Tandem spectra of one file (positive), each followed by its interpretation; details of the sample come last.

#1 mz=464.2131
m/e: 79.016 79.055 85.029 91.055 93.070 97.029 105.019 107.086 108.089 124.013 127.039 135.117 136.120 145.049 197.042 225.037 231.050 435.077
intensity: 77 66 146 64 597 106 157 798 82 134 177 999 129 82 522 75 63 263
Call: C20H34NO11+; most likely C20H30O11 as [M+NH4]+. No structure assigned. Another ion of the same compound would help confirm this. Observed at 3.1 min.
Peak assignments: 79.055 C6H7+ | 85.029 C4H5O2+ | 91.055 C7H7+ | 93.070 C7H9+ | 97.029 C5H5O2+ | 105.019 C3H5O4+ | 107.086 C8H11+ | 127.039 C6H7O3+ | 135.117 C10H15+ | 145.049 C6H9O4+ | 231.050 C9H11O7+

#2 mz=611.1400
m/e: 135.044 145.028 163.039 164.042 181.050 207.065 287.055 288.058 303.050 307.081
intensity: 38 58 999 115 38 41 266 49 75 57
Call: [M+H]+ of C30H26O14; a weak lead is 6''-O-Caffeoylastragalin, O=C(C=Cc1ccc(O)c(O)c1)OCC1OC(Oc2c(-c3ccc(O)cc3)oc3cc(O)cc(O)c3c2=O)C(O)C(O)C1O or something close to it. Class: Flavonoids. Observed at 3.1 min.
Peak assignments: 145.028 C9H5O2+ | 163.039 C9H7O3+ | 207.065 C11H11O4+ | 287.055 C15H11O6+ | 303.050 C15H11O7+
Structure candidates for C30H26O14 [M+H]+, most likely first: 0.34 6''-O-Caffeoylastragalin, O=C(C=Cc1ccc(O)c(O)c1)OCC1OC(Oc2c(-c3ccc(O)cc3)oc3cc(O)cc(O)c3c2=O)C(O)C(O)C1O | 0.05 O=C(C=Cc1ccc(O)c(O)c1)OCC1OC(Oc2cc3c(O)cc(=O)cc-3oc2-c2ccc(O)c(O)c2)C(O)C(O)C1O | 0.61 other

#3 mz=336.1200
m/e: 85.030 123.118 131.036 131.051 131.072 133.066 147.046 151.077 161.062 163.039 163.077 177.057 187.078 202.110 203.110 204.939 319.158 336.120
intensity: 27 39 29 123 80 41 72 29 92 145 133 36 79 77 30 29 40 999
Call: Ion formula probably C18H19NNaO4+. This scan alone may not settle the call. Observed at 3.2 min.

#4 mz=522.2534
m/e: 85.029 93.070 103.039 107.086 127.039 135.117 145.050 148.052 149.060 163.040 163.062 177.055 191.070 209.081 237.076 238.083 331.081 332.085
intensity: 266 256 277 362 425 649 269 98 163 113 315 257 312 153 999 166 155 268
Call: Fragments with one fitting formula: 135.117 C10H15+, 127.039 C6H7O3+, 107.086 C8H11+, 103.039 C4H7O3+, 93.070 C7H9+, 85.029 C4H5O2+. Observed at 3.2 min.

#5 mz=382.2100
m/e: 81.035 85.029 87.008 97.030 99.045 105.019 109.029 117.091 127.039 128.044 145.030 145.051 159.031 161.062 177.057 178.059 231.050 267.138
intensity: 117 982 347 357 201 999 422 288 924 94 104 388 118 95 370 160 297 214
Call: Fragments with one fitting formula: 145.051 C7H5N4+, 127.039 C6H7O3+, 117.091 C6H13O2+, 109.029 C6H5O2+, 105.019 C3H5O4+, 99.045 C5H7O2+, 87.008 C3H3O3+, 85.029 C4H5O2+. Observed at 3.3 min.

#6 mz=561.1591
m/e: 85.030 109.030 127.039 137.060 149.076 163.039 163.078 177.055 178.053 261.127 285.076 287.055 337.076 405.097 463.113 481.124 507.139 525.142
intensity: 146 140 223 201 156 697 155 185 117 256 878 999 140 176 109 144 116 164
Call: C27H29O13+; most likely C27H28O13 as [M+H]+. No structure assigned. Observed at 3.3 min.
Peak assignments: 127.039 C6H7O3+ | 137.060 C8H9O2+ | 163.039 C9H7O3+ | 177.055 C10H9O3+ | 285.076 C16H13O5+ | 287.055 C15H11O6+ | 337.076 C12H17O11+ | 525.142 C27H25O11+

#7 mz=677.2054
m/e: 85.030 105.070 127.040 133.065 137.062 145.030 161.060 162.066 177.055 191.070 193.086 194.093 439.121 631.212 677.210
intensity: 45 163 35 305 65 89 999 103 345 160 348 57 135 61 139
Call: Ion formula probably C30H38NaO16+. Another ion of the same compound would help confirm this. Observed at 3.3 min.
Peak assignments: 105.070 C8H9+ | 133.065 C9H9O+ | 161.060 C10H9O2+ | 177.055 C10H9O3+ | 191.070 C11H11O3+ | 193.086 C11H13O3+ | 439.121 C18H24NaO11+ | 677.210 precursor

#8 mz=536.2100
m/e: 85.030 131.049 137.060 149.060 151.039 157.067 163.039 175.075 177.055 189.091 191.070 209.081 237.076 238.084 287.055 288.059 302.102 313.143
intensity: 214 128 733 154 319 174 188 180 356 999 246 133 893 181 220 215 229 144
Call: Unassigned. Observed at 3.3 min.

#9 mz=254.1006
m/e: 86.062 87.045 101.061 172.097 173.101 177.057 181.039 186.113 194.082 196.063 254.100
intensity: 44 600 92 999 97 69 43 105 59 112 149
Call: C10H17NNaO5+; most likely C10H17NO5 as [M+Na]+. No structure assigned. Class: Carboxylic acids and derivatives. Another ion of the same compound would help confirm this. Observed at 3.3 min.
Peak assignments: 87.045 C4H7O2+ | 172.097 C8H14NO3+ | 186.113 C9H16NO3+ | 194.082 C10H12NO3+ | 254.100 precursor

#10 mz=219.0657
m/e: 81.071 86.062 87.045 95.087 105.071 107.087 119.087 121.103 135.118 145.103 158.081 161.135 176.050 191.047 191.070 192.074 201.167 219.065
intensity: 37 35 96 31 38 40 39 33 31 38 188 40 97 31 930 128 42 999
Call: Ion formula probably C12H11O4+. This spectrum alone may not be enough to confirm it. Observed at 3.3 min.
Peak assignments: 87.045 C4H7O2+ | 191.070 C11H11O3+ | 219.065 precursor
Structure candidates for C12H10O4 [M+H]+, most likely first: 0.06 4-hydroxy-7-methoxy-3-methylnaphthalene-1,2-dione, COc1ccc2c(c1)C(=O)C(=O)C(C)=C2O | 0.04 5-hydroxy-2-methoxy-7-methylnaphthalene-1,4-dione, COC1=CC(=O)c2c(O)cc(C)cc2C1=O | 0.03 8-Hydroxy-2-methoxy-6-methyl-1,4-naphthoquinone, COC1=CC(=O)c2cc(C)cc(O)c2C1=O | 0.87 other

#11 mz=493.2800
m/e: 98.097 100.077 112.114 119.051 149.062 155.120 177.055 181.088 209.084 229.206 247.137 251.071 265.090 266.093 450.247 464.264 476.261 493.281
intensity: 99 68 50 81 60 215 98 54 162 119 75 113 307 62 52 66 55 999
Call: Ion formula probably C28H37N4O4+. This scan alone may not settle the call. Observed at 3.3 min.

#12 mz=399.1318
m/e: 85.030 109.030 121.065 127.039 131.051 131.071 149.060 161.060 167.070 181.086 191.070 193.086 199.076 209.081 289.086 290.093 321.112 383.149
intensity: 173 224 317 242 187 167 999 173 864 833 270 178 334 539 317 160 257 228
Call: Fragments with one fitting formula: 131.071 C6H11O3+, 127.039 C6H7O3+, 121.065 C8H9O+. Observed at 3.3 min.

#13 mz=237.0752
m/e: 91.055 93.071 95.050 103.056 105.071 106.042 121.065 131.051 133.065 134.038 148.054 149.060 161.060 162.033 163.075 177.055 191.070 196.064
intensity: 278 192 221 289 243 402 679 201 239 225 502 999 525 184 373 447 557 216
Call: Ion formula probably C12H13O5+. Observed at 3.3 min.
Peak assignments: 91.055 C7H7+ | 95.050 C6H7O+ | 106.042 C7H6O+• | 121.065 C8H9O+ | 133.065 C9H9O+ | 149.060 C9H9O2+ | 161.060 C10H9O2+ | 163.075 C10H11O2+ | 177.055 C10H9O3+ | 191.070 C11H11O3+

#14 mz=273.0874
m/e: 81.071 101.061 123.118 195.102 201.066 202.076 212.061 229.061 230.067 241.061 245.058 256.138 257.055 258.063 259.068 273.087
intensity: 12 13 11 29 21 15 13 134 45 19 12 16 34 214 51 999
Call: C14H13N2O4+; most likely C14H12N2O4 as [M+H]+. No structure assigned. Observed at 3.3 min.
Peak assignments: 201.066 C11H9N2O2+ | 229.061 C12H9N2O3+ | 241.061 C13H9N2O3+ | 258.063 C13H10N2O4+• | 273.087 precursor

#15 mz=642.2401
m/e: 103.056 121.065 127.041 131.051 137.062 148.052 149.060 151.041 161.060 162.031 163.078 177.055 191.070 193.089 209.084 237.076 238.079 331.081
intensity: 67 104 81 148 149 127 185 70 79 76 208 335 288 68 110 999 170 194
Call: Ion formula probably C29H40NO15+. Observed at 3.3 min.
Peak assignments: 121.065 C8H9O+ | 148.052 C9H8O2+• | 149.060 C9H9O2+ | 161.060 C10H9O2+ | 177.055 C10H9O3+ | 191.070 C11H11O3+ | 209.084 C14H11NO+• | 237.076 C12H13O5+ | 331.081 C17H15O7+

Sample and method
Source: Zea mays
Acquired on: Q-Exactive
Method: Q-Exactive LC-MS/MS
Health: healthy
Study: 3D-Maize I
